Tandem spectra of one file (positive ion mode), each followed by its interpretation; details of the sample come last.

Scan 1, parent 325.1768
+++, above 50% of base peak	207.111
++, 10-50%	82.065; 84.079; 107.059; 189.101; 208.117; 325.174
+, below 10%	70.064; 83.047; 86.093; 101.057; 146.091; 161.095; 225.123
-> Fragments with one fitting formula: 84.079 C5H10N+, 82.065 C5H8N+. No confident formula. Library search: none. Elutes at 2.9 min.

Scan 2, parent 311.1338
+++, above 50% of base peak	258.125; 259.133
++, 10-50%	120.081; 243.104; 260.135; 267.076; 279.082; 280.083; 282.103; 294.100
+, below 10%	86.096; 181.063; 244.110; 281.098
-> Likely Desloratadine, Clc1ccc2c(c1)CCc1cccnc1C2=C1CCNCC1 (C19H19ClN2, [M+H]+). Elutes at 3.6 min.
Structure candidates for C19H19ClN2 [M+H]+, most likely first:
  Desloratadine, Clc1ccc2c(c1)CCc1cccnc1C2=C1CCNCC1 79%
  Clc1ccc2c(c1)CCc1ccncc1C2=C1CCNCC1 4%
  not listed 17%

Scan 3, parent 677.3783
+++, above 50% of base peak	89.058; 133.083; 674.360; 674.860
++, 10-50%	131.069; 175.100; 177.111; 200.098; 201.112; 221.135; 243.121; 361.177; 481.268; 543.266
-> Fragments with one fitting formula: 89.058 C4H9O2+. No confident formula. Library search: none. Elutes at 4.0 min.

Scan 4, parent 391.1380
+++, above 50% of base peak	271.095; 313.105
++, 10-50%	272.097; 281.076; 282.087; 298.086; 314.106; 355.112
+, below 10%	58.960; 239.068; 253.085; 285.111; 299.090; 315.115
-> Neutral losses: 2 H2O to 355.112. Ion C20H23O8+, likely [M+H]+ of C20H22O8; structure open. Elutes at 4.3 min.
Structure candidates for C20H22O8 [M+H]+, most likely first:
  COc1cc(CCC(=O)O)cc(-c2cc(CCC(=O)O)cc(OC)c2O)c1O 30%
  COc1ccc(-c2c(CCC(=O)O)cc(OC)c(OC)c2OC)c(C(=O)O)c1 4%
  not listed 66%

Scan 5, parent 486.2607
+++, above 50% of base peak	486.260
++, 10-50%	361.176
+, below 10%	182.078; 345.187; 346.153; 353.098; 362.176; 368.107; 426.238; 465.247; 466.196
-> Neutral losses: C2H4O2 to 426.238. Ion formula probably C26H41KNO5+. This ion alone may not settle the call. Elutes at 4.9 min.

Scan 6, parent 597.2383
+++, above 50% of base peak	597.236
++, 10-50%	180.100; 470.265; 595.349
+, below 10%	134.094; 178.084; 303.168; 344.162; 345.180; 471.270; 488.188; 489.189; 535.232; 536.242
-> Likely para-Hydroxyatorvastatin, CC(C)c1c(C(=O)Nc2ccc(O)cc2)c(-c2ccccc2)c(-c2ccc(F)cc2)n1CCC(O)CC(O)CC(=O)O (C33H35FN2O6, [M+Na]+). This ion alone may not settle the call. Elutes at 5.3 min.

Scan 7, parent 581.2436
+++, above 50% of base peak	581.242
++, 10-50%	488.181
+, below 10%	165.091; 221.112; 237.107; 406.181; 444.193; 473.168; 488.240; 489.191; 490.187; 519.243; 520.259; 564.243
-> Ion formula probably C33H35FN2NaO5+. Class: Pyrroles. Elutes at 6.1 min.

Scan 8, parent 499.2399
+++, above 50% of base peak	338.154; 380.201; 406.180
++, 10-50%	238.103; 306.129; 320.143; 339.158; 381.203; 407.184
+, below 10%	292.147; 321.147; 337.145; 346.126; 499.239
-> Tentatively CC(C)c1c(C(=O)Nc2ccccc2)c(-c2ccccc2)c(-c2ccc(F)cc2)n1CCCCC(=O)O (C31H31FN2O3, [M+H]+). A better scan would help confirm this. Elutes at 6.9 min.
Structure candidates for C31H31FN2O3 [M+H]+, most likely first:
  CC(C)c1c(C(=O)Nc2ccccc2)c(-c2ccccc2)c(-c2ccc(F)cc2)n1CCCCC(=O)O 57%
  not listed 43%

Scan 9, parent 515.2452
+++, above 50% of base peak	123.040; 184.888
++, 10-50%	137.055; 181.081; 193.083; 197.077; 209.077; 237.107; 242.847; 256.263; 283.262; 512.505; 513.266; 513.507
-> Ion formula probably C21H35N6O9+. The call may need more than this one scan. Elutes at 9.7 min.

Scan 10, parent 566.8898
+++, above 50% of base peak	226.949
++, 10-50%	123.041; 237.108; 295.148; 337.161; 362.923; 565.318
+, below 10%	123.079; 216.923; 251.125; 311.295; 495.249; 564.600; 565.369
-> Reads as inorganic or metal-containing ion. A better scan would help confirm this. Elutes at 10.5 min.

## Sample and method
Sample origin: Homo sapiens
Instrument: maXis
Study design: Stool and serum metabolomes of patients with inflammatory bowel disease (Crohn's disease, ulcerative colitis) and healthy controls were profiled by untargeted LC-MS/MS. The design compares disease groups and sample types to find molecular signatures of Crohn's disease location and severity.
Clinical group: Crohn's disease
Material: feces
Title: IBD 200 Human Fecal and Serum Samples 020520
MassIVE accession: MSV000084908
